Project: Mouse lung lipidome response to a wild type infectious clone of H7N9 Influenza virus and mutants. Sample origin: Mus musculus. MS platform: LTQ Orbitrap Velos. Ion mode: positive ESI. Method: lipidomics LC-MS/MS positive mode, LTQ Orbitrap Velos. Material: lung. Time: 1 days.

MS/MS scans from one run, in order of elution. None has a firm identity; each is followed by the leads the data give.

{"spectrum_id": 1, "prec_mz": 399.2484, "charge": "1+", "rt_s": 450, "mass": [98.9837,101.0593,101.0956,111.0436,124.9992,129.0540,143.0097,199.0718,243.0967,299.1586], "RelativeIntensity": [60,17,33,19,23,10,53,100,4,5], "annotation": ["H4O4P+","C5H9O2+","C6H13O+","C6H7O2+","C2H6O4P+","C6H9O3+","C2H8O5P+","C6H16O5P+","",""]}
Call: Likely Tri(butoxyethyl)phosphate, CCCCOCCOP(=O)(OCCOCCCC)OCCOCCCC or a close isomer (C18H39O7P, [M+H]+).
Ranked candidates for C18H39O7P [M+H]+: Tri(butoxyethyl)phosphate, CCCCOCCOP(=O)(OCCOCCCC)OCCOCCCC, p=44%; something else, p=56%

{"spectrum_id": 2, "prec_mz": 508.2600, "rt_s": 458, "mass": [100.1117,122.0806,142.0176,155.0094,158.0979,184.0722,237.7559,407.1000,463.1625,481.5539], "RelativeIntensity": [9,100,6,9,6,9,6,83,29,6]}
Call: Fragments with one fitting formula: 122.0806 C4H12NO3+, 100.1117 C6H14N+.

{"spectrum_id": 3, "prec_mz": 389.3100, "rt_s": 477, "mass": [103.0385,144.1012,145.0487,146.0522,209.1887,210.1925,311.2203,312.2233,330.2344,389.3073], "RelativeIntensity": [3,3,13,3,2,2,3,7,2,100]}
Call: Fragments with one fitting formula: 144.1012 C7H14NO2+, 103.0385 C4H7O3+.

{"spectrum_id": 4, "prec_mz": 331.1284, "charge": "1+", "rt_s": 484, "mass": [98.9837,101.0592,175.0144,181.0250,227.0453,231.0766,275.0663,331.1287], "RelativeIntensity": [3,6,72,2,6,20,21,100], "annotation": ["H4O4P+","C5H9O2+","C6H8O4P+ (loss of C9H16O2)","","C10H12O4P+ (loss of C5H12O2)","C10H16O4P+ (loss of C5H8O2)","C11H16O6P+ (loss of C4H8)","C15H24O6P+ (precursor)"]}
Call: Best ion formula, uncertain: C15H24O6P+.
Ranked candidates for C15H23O6P [M+H]+: CCCCOP(=O)(OCC1(CO)COC1)Oc1ccccc1 (in silico), p=15%; something else, p=85%

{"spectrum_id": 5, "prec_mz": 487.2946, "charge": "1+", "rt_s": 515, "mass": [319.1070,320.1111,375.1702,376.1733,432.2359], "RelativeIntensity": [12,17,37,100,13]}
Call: Best ion formula, uncertain: C29H44O4P+. Some main peaks are unassigned, so the spectrum may be mixed.

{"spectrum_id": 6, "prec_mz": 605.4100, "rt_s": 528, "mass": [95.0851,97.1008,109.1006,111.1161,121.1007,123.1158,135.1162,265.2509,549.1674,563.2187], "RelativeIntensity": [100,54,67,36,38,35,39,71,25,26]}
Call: Fragments with one fitting formula: 135.1162 C10H15+, 123.1158 C9H15+, 121.1007 C9H13+, 111.1161 C8H15+, 109.1006 C8H13+, 97.1008 C7H13+, 95.0851 C7H11+. Ranked ion formulas (unconfirmed): C34H57N2O7+, score 0.10.

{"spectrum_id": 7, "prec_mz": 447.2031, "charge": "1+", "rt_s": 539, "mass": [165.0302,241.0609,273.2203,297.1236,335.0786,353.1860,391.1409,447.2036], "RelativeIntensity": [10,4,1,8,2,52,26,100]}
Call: Precursor loses C4H8 to 391.1409. Ranked ion formulas (unconfirmed): C21H37O6P2+, score 0.40.

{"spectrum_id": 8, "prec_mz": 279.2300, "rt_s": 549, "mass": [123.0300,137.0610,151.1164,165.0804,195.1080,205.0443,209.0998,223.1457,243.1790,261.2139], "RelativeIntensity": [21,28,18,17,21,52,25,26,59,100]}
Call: Best ion formula, uncertain: C18H31O2+. Some main peaks are unassigned, so the spectrum may be mixed.

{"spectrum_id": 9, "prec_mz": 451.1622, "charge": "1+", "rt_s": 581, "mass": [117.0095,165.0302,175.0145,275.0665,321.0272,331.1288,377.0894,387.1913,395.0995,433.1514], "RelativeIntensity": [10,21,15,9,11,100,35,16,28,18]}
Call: Precursor loses H2O to 433.1514, C4H8 to 395.0995.

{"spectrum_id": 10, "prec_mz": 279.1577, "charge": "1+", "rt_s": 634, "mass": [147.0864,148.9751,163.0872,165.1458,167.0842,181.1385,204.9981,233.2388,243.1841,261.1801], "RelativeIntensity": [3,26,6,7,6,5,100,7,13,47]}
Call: The ion is C16H23O4+. A better scan would help confirm this. Some main peaks are unassigned, so the spectrum may be mixed.

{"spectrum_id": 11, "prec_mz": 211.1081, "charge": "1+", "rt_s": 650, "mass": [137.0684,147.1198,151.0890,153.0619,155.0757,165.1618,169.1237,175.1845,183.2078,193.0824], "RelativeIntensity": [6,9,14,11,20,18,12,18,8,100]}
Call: Best ion formula, uncertain: C8H20O4P+. A better scan would help confirm this. Some main peaks are unassigned, so the spectrum may be mixed.

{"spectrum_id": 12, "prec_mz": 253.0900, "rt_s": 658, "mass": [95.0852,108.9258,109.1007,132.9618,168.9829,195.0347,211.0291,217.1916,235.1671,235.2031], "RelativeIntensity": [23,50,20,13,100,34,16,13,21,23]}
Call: Fragments with one fitting formula: 109.1007 C8H13+, 95.0852 C7H11+.

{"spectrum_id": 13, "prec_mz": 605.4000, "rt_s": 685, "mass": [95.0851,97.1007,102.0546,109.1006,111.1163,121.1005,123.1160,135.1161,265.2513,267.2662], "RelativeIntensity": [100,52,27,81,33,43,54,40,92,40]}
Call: Fragments with one fitting formula: 135.1161 C10H15+, 123.1160 C9H15+, 121.1005 C9H13+, 111.1163 C8H15+, 109.1006 C8H13+, 102.0546 C4H8NO2+, 97.1007 C7H13+, 95.0851 C7H11+.

{"spectrum_id": 14, "prec_mz": 973.5807, "charge": "1+", "rt_s": 714, "mass": [180.2090,267.0161,325.6717,375.1691,397.4186,431.2319,715.2422,759.1509,867.6691,917.3865], "RelativeIntensity": [7,7,6,100,7,34,7,7,7,12], "annotation": ["","C8H13O6P2+","","","","","","","",""]}
Call: Best ion formula, uncertain: C58H87O8P2+. A better scan would help confirm this.
Ranked candidates for C29H43O4P [2M+H]+: CC(C)(C)c1cc2c(c(C(C)(C)C)c1)OP(=O)(O)Oc1c(cc(C(C)(C)C)cc1C(C)(C)C)C2, p=30%; something else, p=70%

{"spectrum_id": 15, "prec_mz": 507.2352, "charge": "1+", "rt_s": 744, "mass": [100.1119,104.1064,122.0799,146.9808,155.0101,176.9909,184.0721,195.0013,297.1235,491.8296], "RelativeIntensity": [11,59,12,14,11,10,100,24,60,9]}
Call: Fragments with one fitting formula: 122.0799 C4H12NO3+, 104.1064 C5H14NO+, 100.1119 C6H14N+.

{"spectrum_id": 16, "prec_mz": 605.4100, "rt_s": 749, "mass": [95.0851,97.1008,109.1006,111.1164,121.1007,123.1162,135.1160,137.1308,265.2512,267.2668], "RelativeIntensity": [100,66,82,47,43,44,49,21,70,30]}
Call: Fragments with one fitting formula: 135.1160 C10H15+, 123.1162 C9H15+, 121.1007 C9H13+, 111.1164 C8H15+, 109.1006 C8H13+, 97.1008 C7H13+, 95.0851 C7H11+. Ranked ion formulas (unconfirmed): C34H57N2O7+, score 0.14.

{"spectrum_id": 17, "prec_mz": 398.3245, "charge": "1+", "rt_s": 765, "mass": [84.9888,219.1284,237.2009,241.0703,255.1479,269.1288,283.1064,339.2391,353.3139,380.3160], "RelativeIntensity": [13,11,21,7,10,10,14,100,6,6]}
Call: Best ion formula, uncertain: C23H44NO4+.

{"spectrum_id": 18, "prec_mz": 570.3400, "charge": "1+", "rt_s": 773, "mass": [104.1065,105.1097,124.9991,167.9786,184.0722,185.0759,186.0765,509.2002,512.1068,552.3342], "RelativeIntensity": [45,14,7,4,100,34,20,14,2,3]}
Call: Tentatively the lipid LPC 22:6 (C30H50NO7P, [M+H]+). The selected precursor is its M+2 isotope peak.

{"spectrum_id": 19, "prec_mz": 417.1579, "charge": "1+", "rt_s": 775, "mass": [147.0821,215.0727,223.0003,228.9983,279.0919,305.0016,335.1852,361.0949,387.1076,399.2152], "RelativeIntensity": [4,7,8,8,21,15,4,100,7,12], "annotation": ["","","","","","","","C15H23O6P2+ (loss of C4H8)","",""]}
Call: [M+H]+ of C19H30O6P2; best candidate, uncertain: CC(C)(C)c1ccc(OP2OCC3(COP(O)OC3)CO2)c(C(C)(C)C)c1. A better scan would help confirm this.
Ranked candidates for C19H30O6P2 [M+H]+: CC(C)(C)c1ccc(OP2OCC3(COP(O)OC3)CO2)c(C(C)(C)C)c1, p=53%; something else, p=47%

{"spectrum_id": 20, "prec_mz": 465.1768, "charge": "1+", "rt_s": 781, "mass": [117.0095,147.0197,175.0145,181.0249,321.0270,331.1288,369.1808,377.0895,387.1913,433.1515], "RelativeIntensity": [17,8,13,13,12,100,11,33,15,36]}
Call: Precursor loses CH4O to 433.1515. Ranked ion formulas (unconfirmed): C20H35O8P2+, score 0.62. The first would be C20H34O8P2 as [M+H]+. Under C20H35O8P2+: fragments: 433.1515 C19H31O7P2+, 377.0895 C15H23O7P2+, 369.1808 C19H30O5P+, 321.0270 C11H15O7P2+, 181.0249 C5H10O5P+, 175.0145 C6H8O4P+, 147.0197 C5H8O3P+.

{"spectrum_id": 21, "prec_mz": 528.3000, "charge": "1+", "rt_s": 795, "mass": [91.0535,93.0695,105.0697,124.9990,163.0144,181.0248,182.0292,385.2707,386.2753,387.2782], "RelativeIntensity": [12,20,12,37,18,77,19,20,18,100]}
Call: Fragments with one fitting formula: 105.0697 C8H9+, 93.0695 C7H9+, 91.0535 C7H7+.

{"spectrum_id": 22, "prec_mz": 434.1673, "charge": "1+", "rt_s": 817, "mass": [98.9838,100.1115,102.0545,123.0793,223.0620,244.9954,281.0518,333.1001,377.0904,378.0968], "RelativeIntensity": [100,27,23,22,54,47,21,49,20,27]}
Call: Fragments with one fitting formula: 102.0545 C4H8NO2+, 100.1115 C6H14N+.

{"spectrum_id": 23, "prec_mz": 479.1930, "charge": "1+", "rt_s": 818, "mass": [117.0094,118.0127,127.0147,147.0196,179.0456,209.0559,243.0164,273.0271,274.0304,354.1886], "RelativeIntensity": [81,20,83,49,32,22,29,100,51,26], "annotation": ["","","C2H8O4P+","C5H8O3P+","C6H12O4P+","C7H14O5P+","C6H13O6P2+","C7H15O7P2+","",""]}
Call: Ion C21H37O8P2+, likely [M+H]+ of C21H36O8P2; structure open. A better scan would help confirm this.
Ranked candidates for C21H36O8P2 [M+H]+: COP(=O)(OC)OCC1(CO)COP(Oc2ccc(C(C)(C)C)cc2C(C)(C)C)OC1 (in silico), p=10%; something else, p=90%

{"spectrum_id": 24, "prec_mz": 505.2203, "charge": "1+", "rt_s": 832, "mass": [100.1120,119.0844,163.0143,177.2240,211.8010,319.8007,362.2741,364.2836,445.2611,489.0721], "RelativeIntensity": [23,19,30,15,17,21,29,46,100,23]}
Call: Fragments with one fitting formula: 119.0844 C9H11+, 100.1120 C6H14N+.

{"spectrum_id": 25, "prec_mz": 442.3506, "charge": "1+", "rt_s": 836, "mass": [95.0851,97.1008,103.0385,109.1006,123.1162,144.1010,145.0486,184.0720,245.2255,442.3502], "RelativeIntensity": [10,5,9,8,4,21,30,3,5,100], "annotation": ["C7H11+","C7H13+","C4H7O3+","C8H13+","C9H15+","C7H14NO2+","C6H9O4+","C9H12O4+•","","C25H48NO5+ (precursor)"]}
Call: Best ion formula, uncertain: C25H48NO5+.

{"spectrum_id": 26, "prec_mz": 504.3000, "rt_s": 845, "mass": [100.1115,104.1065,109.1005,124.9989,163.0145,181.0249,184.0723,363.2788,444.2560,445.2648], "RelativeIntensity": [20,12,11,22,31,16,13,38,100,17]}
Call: Fragments with one fitting formula: 109.1005 C8H13+, 104.1065 C5H14NO+, 100.1115 C6H14N+.

{"spectrum_id": 27, "prec_mz": 279.1575, "charge": "1+", "rt_s": 854, "mass": [95.0852,107.0846,109.1006,121.1011,123.1157,149.0224,151.1124,201.0444,243.2093,261.2192], "RelativeIntensity": [23,12,19,15,11,100,9,17,10,29], "annotation": ["C7H11+ (loss of C9H12O4)","C8H11+ (loss of C8H12O4)","C8H13+ (loss of C8H10O4)","C9H13+ (loss of C7H10O4)","C9H15+ (loss of C7H8O4)","C8H5O3+ (loss of C8H18O)","","","",""]}
Call: Ion C16H23O4+, likely [M+H]+ of C16H22O4; structure open. Likely class: Benzene and substituted derivatives.
Ranked candidates for C16H22O4 [M+H]+: Dibutyl phthalate, CCCCOC(=O)c1ccccc1C(=O)OCCCC, p=30%; Diisobutyl phthalate, CC(C)COC(=O)c1ccccc1C(=O)OCC(C)C, p=10%; MEHP, CCCCC(CC)COC(=O)c1ccccc1C(=O)O, p=4%; something else, p=56%

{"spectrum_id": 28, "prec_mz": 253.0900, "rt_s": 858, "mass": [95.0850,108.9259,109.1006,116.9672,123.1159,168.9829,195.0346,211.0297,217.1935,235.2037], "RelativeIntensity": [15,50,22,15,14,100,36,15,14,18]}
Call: Fragments with one fitting formula: 123.1159 C9H15+, 109.1006 C8H13+, 95.0850 C7H11+.

{"spectrum_id": 29, "prec_mz": 399.2484, "charge": "1+", "rt_s": 861, "mass": [98.9837,101.0593,101.0955,111.0435,129.0538,143.0096,199.0716,296.2905,299.1605,339.2513], "RelativeIntensity": [10,7,14,15,10,24,100,7,18,8], "annotation": ["H4O4P+","C5H9O2+","C6H13O+","C6H7O2+","C6H9O3+","C2H8O5P+","C6H16O5P+","","C12H28O6P+ (loss of C6H12O)",""]}
Call: Likely Tri(butoxyethyl)phosphate, CCCCOCCOP(=O)(OCCOCCCC)OCCOCCCC or a close isomer (C18H39O7P, [M+H]+). Likely class: Organic phosphoric acids and derivatives.
Ranked candidates for C18H39O7P [M+H]+: Tri(butoxyethyl)phosphate, CCCCOCCOP(=O)(OCCOCCCC)OCCOCCCC, p=45%; something else, p=55%

{"spectrum_id": 30, "prec_mz": 427.3760, "charge": "1+", "rt_s": 872, "mass": [95.0855,101.0592,109.1009,111.0435,129.0538,137.0985,147.0646,202.0347,244.7397,269.2111], "RelativeIntensity": [4,52,6,100,65,3,6,4,4,5], "annotation": ["C7H11+","C5H9O2+","C8H13+","C6H7O2+","C6H9O3+","","C6H11O4+","","",""]}
Call: Ion C26H51O4+, likely [M+H]+ of C26H50O4; structure open. Likely class: Fatty Acyls.
Ranked candidates for C26H50O4 [M+H]+: bis(8-methylnonyl) hexanedioate, CC(C)CCCCCCCOC(=O)CCCCC(=O)OCCCCCCCC(C)C, p=21%; didecyl hexanedioate, CCCCCCCCCCOC(=O)CCCCC(=O)OCCCCCCCCCC, p=8%; bis(5-methyl-2-propan-2-ylhexyl) hexanedioate, CC(C)CCC(COC(=O)CCCCC(=O)OCC(CCC(C)C)C(C)C)C(C)C, p=3%; something else, p=68%
